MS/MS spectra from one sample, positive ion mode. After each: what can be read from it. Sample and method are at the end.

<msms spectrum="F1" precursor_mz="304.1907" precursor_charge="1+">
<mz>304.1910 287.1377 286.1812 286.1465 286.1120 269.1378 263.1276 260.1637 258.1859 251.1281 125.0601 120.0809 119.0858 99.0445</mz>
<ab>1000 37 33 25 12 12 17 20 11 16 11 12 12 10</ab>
<ann>"C18H26NO3+ precursor" "" "C18H24NO2+ loss of H2O" "" "" "" "" "" "C17H24NO+ loss of CH2O2" "" "C7H9O2+" "C8H10N+" "C9H11+" "C5H7O2+"</ann>
</msms>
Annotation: Best ion formula, uncertain: C18H26NO3+. Estimated probability 0.78. RT 3.6 min.

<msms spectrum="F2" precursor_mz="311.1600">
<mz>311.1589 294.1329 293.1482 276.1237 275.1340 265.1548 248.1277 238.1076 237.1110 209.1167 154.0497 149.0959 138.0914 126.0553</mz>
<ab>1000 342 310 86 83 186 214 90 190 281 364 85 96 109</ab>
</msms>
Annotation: Losses from the precursor: H2O + NH3 to 276.1237, CH2O2 to 265.1548. Fragments with one fitting formula: 138.0914 C8H12NO+, 126.0553 C6H8NO2+. RT 3.4 min.

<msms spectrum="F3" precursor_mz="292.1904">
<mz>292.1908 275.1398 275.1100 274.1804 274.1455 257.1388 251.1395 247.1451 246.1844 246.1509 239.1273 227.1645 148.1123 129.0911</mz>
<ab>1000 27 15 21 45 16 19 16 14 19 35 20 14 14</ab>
<ann>"C17H26NO3+ precursor" "" "" "C17H24NO2+ loss of H2O" "" "" "" "" "" "" "" "C13H23O3+ loss of C4H3N" "C10H14N+" "C7H13O2+"</ann>
</msms>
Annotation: C17H26NO3+; most likely C17H25NO3 as [M+H]+. No structure assigned. Estimated probability 0.78. RT 3.5 min.

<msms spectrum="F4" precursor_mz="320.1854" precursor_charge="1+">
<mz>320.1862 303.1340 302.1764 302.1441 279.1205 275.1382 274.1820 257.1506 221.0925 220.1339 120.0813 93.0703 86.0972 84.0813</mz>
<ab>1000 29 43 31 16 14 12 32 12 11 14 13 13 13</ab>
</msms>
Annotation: The ion is C18H26NO4+. RT 3.1 min.

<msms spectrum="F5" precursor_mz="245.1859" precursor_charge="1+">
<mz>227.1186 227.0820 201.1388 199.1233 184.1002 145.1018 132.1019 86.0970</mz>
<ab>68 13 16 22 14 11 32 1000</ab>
<ann>"" "" "" "" "" "" "" "C5H12N+"</ann>
</msms>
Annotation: [M+H]+ of C12H24N2O3; a weak lead is Leucylleucine, CC(C)CC(N)C(=O)NC(CC(C)C)C(=O)O or something close to it. Estimated probability 0.54. RT 3.4 min.
Chance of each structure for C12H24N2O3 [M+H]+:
  0.54 Leucylleucine, CC(C)CC(N)C(=O)NC(CC(C)C)C(=O)O
  0.05 H-Leu-Ile-OH, CCC(C)C(NC(=O)C(N)CC(C)C)C(=O)O
  0.04 H-Ile-Leu-OH, CCC(C)C(N)C(=O)NC(CC(C)C)C(=O)O
  0.03 Isoleucylisoleucine, CCC(C)C(N)C(=O)NC(C(=O)O)C(C)CC
  0.34 other

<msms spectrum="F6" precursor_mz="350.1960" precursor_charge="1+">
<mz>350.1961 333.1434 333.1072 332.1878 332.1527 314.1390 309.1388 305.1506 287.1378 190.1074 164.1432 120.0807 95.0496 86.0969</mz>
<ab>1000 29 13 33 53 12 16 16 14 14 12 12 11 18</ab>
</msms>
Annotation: Best ion formula, uncertain: C19H28NO5+. RT 3.1 min.

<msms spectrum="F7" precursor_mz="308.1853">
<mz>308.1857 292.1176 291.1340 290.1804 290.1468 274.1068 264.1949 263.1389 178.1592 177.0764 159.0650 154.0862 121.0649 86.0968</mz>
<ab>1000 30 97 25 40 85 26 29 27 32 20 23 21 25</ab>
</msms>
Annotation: The ion is C17H26NO4+. This scan alone may not settle the call. RT 3.3 min.

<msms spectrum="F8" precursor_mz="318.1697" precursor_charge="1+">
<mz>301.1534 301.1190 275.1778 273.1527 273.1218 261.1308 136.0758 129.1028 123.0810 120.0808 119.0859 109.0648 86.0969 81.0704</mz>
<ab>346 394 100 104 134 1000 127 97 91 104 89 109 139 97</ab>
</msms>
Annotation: Best ion formula, uncertain: C18H24NO4+. Much of the strong signal is not assigned to this ion. RT 3.1 min.

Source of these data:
Source given for the study: environmental samples
Instrument: Q Exactive
Preparation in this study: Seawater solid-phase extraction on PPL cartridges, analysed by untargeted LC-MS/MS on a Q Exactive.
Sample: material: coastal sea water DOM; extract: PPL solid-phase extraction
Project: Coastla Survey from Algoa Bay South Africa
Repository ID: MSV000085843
